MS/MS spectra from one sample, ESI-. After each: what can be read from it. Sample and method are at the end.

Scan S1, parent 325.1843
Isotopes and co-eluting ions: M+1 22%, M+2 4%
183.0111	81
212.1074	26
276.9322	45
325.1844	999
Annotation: Ion formula probably C18H29O3S-. RT = 27.5 min Energy setting: 35.

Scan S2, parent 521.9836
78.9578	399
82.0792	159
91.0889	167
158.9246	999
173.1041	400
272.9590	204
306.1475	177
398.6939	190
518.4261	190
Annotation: The ion is C10H15N5O14P3-. Some main peaks are unassigned, so the spectrum may be mixed. RT = 12.5 min Energy setting: 35.

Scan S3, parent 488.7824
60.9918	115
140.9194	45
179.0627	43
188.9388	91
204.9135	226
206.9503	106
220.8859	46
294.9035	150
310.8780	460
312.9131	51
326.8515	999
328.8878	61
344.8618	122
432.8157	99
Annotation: Likely inorganic or metal-containing ion. (p = 0.80). RT = 16.8 min Energy setting: 35.

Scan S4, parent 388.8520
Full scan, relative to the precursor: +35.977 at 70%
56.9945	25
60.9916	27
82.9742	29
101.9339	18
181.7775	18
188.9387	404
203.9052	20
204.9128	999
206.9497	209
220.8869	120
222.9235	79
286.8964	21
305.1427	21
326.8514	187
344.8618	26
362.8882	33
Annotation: Likely inorganic or metal-containing ion. (p = 0.80). RT = 16.5 min Energy setting: 35.

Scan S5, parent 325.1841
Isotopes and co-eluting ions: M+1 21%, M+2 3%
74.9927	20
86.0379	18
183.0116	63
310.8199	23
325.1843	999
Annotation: Ion formula probably C18H29O3S-. (p = 0.51). RT = 23.3 min Energy setting: 35.
Assigned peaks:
- m/z 325.1843 precursor
- m/z 183.0116 C8H7O3S-
Candidates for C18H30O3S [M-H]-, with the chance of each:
- Dodecylbenzenesulfonic acid, CCCCCCCCCCCCc1ccc(S(=O)(=O)O)cc1: 0.30
- other: 0.70

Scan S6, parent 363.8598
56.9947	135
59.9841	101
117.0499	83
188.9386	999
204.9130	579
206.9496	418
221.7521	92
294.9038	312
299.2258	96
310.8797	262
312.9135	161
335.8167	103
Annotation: Likely inorganic or metal-containing ion. (p = 0.80). RT = 16.2 min Energy setting: 35.

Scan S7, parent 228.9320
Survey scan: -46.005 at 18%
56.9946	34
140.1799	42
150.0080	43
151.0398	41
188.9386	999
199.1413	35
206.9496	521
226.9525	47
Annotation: Likely inorganic or metal-containing ion. (p = 0.80). RT = 21.9 min Energy setting: 35.

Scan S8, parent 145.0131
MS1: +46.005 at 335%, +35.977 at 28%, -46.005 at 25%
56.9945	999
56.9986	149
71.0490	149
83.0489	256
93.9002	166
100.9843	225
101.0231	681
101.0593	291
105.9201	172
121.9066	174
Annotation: Neutral losses: CO2 to 101.0231. By mass alone: 56.9986 C2HO2-. RT = 9.4 min Energy setting: 35.

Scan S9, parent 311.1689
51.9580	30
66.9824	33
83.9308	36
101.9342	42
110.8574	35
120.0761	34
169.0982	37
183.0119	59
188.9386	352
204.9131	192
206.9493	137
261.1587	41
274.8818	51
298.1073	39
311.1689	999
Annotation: Ion C17H27O3S-, likely [M-H]- of C17H28O3S; structure open. The spectrum may be mixed. RT = 14.9 min Energy setting: 35.

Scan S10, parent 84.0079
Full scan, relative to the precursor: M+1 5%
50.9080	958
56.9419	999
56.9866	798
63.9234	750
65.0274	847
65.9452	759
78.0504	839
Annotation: Likely inorganic or metal-containing ion. (p = 0.65). RT = 17.0 min Energy setting: 35.

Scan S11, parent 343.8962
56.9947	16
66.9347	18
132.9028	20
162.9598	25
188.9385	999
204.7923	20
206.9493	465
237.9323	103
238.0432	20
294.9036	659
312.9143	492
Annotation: Likely inorganic or metal-containing ion. (p = 0.80). RT = 15.8 min Energy setting: 35.

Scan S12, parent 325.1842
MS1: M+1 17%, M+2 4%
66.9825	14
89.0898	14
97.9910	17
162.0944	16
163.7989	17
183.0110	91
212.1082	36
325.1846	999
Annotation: Ion formula probably C18H29O3S-. This scan alone may not settle the call. RT = 24.3 min Energy setting: 35.

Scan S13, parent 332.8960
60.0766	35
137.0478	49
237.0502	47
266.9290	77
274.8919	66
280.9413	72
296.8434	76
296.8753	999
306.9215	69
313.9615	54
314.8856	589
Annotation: Likely inorganic or metal-containing ion. (p = 0.80). RT = 18.0 min Energy setting: 35.

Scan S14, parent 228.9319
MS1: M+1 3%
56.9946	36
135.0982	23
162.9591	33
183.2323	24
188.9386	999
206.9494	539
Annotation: Likely inorganic or metal-containing ion. (p = 0.80). RT = 19.0 min Energy setting: 35.

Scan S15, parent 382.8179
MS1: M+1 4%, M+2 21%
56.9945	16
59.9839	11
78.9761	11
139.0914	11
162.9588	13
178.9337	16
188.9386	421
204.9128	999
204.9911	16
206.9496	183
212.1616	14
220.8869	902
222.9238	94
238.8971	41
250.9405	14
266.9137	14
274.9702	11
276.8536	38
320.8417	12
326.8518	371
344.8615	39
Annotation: Likely inorganic or metal-containing ion. (p = 0.80). RT = 16.4 min Energy setting: 35.

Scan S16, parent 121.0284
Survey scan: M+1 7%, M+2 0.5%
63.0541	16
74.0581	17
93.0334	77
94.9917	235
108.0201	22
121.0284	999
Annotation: Neutral losses: CO to 93.0334. By mass alone: 108.0201 C4H2N3O-. RT = 12.4 min Energy setting: 35.

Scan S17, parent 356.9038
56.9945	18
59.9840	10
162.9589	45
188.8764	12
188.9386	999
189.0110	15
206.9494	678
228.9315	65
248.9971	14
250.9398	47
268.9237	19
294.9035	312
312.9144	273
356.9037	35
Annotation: Likely inorganic or metal-containing ion. (p = 0.80). RT = 15.9 min Energy setting: 35.

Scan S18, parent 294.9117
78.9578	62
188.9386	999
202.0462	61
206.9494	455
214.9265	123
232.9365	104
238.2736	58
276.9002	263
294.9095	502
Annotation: Likely inorganic or metal-containing ion. (p = 0.80) The spectrum may be mixed. RT = 19.4 min Energy setting: 35.

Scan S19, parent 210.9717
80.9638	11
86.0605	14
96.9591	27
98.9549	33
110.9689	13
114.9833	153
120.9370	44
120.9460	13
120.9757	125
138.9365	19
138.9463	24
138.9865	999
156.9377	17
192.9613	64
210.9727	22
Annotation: Likely inorganic or metal-containing ion. (p = 0.80). RT = 10.5 min Energy setting: 35.

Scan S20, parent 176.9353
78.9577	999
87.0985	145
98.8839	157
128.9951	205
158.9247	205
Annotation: Neutral losses: H3PO4 to 78.9577. The spectrum may be mixed. RT = 12.4 min Energy setting: 35.

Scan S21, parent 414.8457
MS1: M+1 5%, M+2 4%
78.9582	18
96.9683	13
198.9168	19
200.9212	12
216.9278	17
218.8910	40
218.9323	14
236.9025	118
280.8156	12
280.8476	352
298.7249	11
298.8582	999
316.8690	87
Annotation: Likely inorganic or metal-containing ion. (p = 0.80). RT = 9.3 min Energy setting: 35.

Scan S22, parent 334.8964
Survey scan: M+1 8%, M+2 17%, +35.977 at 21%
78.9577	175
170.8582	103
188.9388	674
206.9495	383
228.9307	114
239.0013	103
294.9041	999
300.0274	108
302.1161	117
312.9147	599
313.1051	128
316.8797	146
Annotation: Likely inorganic or metal-containing ion. (p = 0.80). RT = 14.9 min Energy setting: 35.

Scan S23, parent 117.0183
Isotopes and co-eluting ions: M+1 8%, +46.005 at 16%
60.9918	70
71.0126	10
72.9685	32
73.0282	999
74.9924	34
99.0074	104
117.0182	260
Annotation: Neutral losses: H2O to 99.0074, CO2 to 73.0282. RT = 9.0 min Energy setting: 35.

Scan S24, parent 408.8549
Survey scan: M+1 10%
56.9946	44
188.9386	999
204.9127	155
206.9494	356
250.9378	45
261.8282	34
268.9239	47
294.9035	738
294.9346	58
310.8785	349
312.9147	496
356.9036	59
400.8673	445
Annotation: Likely inorganic or metal-containing ion. (p = 0.80). RT = 16.1 min Energy setting: 35.

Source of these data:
Organism or sample type: Mus musculus
Instrument: Thermo Q Exactive Orbitrap
This injection: time: embryonic day 10; health: diabetic pregnancy (hyperglycemic); genotype: Akita diabetic dam; treatment: 13C-glucose infusion of dam for 3 hours; material: fetal heart; chromatography: HILIC; SeQuant ZIC-HILIC (150 x 2.1mm,5um)
Data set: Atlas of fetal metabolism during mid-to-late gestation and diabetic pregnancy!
